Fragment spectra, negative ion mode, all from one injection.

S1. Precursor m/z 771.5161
253.2141 → 16 [C16H29O2-]
307.2635 → 15 [C20H35O2-]
535.3027 → 250 [C26H48O9P-]
771.5206 → 999 [C42H76O10P- (precursor)]
What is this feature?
Likely formula C42H77O10P ([M-H]-, ion C42H76O10P-). A better scan would help confirm this. Eluted at 1.2 min. Collision energy 30.

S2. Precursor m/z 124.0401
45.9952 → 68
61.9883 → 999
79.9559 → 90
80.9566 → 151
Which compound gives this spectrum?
Tentative composition C6H6NO2-. A better scan would help confirm this. Some main peaks are unassigned, so the spectrum may be mixed. Eluted at 1.2 min. Collision energy 30.

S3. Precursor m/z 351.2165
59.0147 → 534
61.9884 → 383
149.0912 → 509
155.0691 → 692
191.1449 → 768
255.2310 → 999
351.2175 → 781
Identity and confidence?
Composition C20H31O5-; not identified further. A better scan would help confirm this. Eluted at 1.2 min. Collision energy 30.

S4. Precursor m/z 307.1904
43.0216 → 321
59.0138 → 215 [C2H3O2-]
61.9922 → 220
69.0351 → 378 [C4H5O-]
79.9578 → 563
80.0268 → 125
81.0343 → 441 [C5H5O-]
83.0501 → 319 [C5H7O-]
85.0273 → 129
85.0668 → 193 [C5H9O-]
95.0493 → 273 [C6H7O-]
97.0297 → 999 [C5H5O2-]
107.0494 → 145 [C7H7O-]
111.0479 → 332
113.0578 → 297
113.0635 → 149
121.0606 → 77
123.0458 → 155 [C7H7O2-]
123.0819 → 621 [C8H11O-]
125.0589 → 156 [C7H9O2-]
129.0567 → 159 [C6H9O3-]
135.0847 → 488
135.1172 → 81 [C10H15-]
137.0940 → 164
141.0971 → 291
147.0821 → 339 [C10H11O-]
151.0750 → 86 [C9H11O2-]
153.0920 → 433 [C9H13O2-]
155.1101 → 87
163.1104 → 89
167.1044 → 542
169.1047 → 182
175.1135 → 648 [C12H15O-]
177.1289 → 279 [C12H17O-]
181.1188 → 423
245.1970 → 602
Annotation?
Tentative composition C18H27O4-. Eluted at 1.2 min. Collision energy 30.

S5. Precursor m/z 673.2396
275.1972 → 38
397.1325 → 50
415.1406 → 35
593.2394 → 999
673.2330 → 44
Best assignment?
Candidate ion formulas, none certain: C36H37N2O11- (score 0.10, explains 87%). Eluted at 1.2 min. Collision energy 30.

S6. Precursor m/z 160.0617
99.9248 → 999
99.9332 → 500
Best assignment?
Composition C6H10NO4-; not identified further. A better scan would help confirm this. Some main peaks are unassigned, so the spectrum may be mixed. Eluted at 1.2 min. Collision energy 30.

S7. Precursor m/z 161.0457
41.0045 → 83 [C2HO-]
43.0196 → 49 [C2H3O-]
44.9984 → 43 [CHO2-]
57.0350 → 999 [C3H5O-]
59.0134 → 190 [C2H3O2-]
69.0362 → 181 [C4H5O- (C2H4O4 lost)]
71.0137 → 75 [C3H3O2- (C3H6O3 lost)]
97.0296 → 101 [C5H5O2- (CH2O2 + H2O lost)]
161.0429 → 147
Annotation?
Likely formula C6H10O5 ([M-H]-, ion C6H9O5-). Eluted at 1.2 min. Collision energy 30.
Ranked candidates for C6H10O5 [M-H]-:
  5,6-dihydroxy-2-oxohexanoic acid, O=C(O)C(=O)CCC(O)CO, p=0.07
  1,6-anhydro-b-glucose, OC1C2COC(O2)C(O)C1O, p=0.04
  3-hydroxy-5-(hydroxymethyl)oxolane-3-carboxylic acid, O=C(O)C1(O)COC(CO)C1, p=0.03
  something else, p=0.86

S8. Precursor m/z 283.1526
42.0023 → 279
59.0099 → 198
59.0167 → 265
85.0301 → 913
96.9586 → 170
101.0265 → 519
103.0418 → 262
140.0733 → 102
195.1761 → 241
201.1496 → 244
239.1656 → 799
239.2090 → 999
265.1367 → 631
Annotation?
Composition C15H23O5-; not identified further. A better scan would help confirm this. The spectrum may be mixed. Eluted at 1.2 min. Collision energy 30.

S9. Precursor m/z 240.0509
40.0213 → 91
61.9908 → 54
67.0202 → 161 [C4H3O-]
69.0346 → 88 [C4H5O-]
71.0137 → 151 [C3H3O2-]
81.0365 → 31
83.0154 → 71 [C4H3O2-]
83.0508 → 34
85.0304 → 66 [C4H5O2-]
95.0207 → 32
97.0299 → 708 [C5H5O2-]
109.0280 → 49 [C6H5O2-]
111.0465 → 50 [C6H7O2-]
113.0300 → 31
121.0327 → 38
124.0413 → 999 [C6H6NO2-]
125.0262 → 82
136.0451 → 47
139.0426 → 179
148.0405 → 646 [C8H6NO2- (C2H4O4 lost)]
154.0502 → 35
160.1010 → 98
166.0538 → 94
196.0641 → 124
What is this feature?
Likely formula C10H11NO6 ([M-H]-, ion C10H10NO6-). Eluted at 1.2 min. Collision energy 30.

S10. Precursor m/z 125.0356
42.0001 → 999 [CNO- (C4H5NO lost)]
Identity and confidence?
Composition C5H5N2O2-; not identified further. A better scan would help confirm this. Eluted at 1.2 min. Collision energy 30.
Ranked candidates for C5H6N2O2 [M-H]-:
  Thymine, Cc1cnc(O)nc1O, p=0.17
  something else, p=0.83

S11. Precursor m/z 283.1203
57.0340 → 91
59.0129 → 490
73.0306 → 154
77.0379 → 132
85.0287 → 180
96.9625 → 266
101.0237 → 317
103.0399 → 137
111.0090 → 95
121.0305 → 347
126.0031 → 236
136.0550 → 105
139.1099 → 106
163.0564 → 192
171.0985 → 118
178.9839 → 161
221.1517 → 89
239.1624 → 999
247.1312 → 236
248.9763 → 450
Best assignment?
Tentative composition C14H19O6-. A better scan would help confirm this. The spectrum may be mixed. Eluted at 1.3 min. Collision energy 30.

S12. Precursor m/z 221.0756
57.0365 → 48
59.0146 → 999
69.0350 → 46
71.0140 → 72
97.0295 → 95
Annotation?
By mass alone: 71.0140 C3H3O2-. Candidate ion formulas, none certain: C7H13N2O6- (score 0.22, explains 83%). Eluted at 1.3 min. Collision energy 30.

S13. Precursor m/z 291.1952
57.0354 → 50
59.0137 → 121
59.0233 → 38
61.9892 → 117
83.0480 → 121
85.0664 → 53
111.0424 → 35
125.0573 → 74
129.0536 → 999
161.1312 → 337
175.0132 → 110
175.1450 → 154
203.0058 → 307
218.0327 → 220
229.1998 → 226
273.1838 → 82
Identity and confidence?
Composition C18H27O3-; not identified further. A better scan would help confirm this. Some main peaks are unassigned, so the spectrum may be mixed. Eluted at 1.3 min. Collision energy 30.

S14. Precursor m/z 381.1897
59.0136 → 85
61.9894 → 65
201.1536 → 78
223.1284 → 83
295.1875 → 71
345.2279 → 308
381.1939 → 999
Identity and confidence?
Tentative composition C20H29O7-. A better scan would help confirm this. The spectrum may be mixed. Eluted at 1.3 min. Collision energy 30.

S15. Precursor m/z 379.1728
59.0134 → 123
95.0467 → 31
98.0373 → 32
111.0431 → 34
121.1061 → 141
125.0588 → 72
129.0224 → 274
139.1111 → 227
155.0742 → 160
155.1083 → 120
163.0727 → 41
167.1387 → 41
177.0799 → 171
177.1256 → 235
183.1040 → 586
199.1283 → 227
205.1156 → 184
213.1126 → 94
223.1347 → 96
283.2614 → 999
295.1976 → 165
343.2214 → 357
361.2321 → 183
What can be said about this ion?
Tentative composition C18H28NaO7-. Another ion of the same compound would help confirm this. The spectrum may be mixed. Eluted at 1.3 min. Collision energy 30.

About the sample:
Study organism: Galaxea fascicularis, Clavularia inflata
Instrument: ABI Sciex 6600 TripleTOF
Preparation in this study: Frozen holobiont ground, extracted with methanol/acetonitrile/water (2:2:1), dried, reconstituted in acetonitrile/water; HILIC (BEH Amide) LC-MS/MS on TripleTOF 6600, IDA, positive and negative modes.
Treatment: heat stress (33 °C)
Material: whole coral holobiont
Method: HILIC, negative mode
Time: 72 h
Sample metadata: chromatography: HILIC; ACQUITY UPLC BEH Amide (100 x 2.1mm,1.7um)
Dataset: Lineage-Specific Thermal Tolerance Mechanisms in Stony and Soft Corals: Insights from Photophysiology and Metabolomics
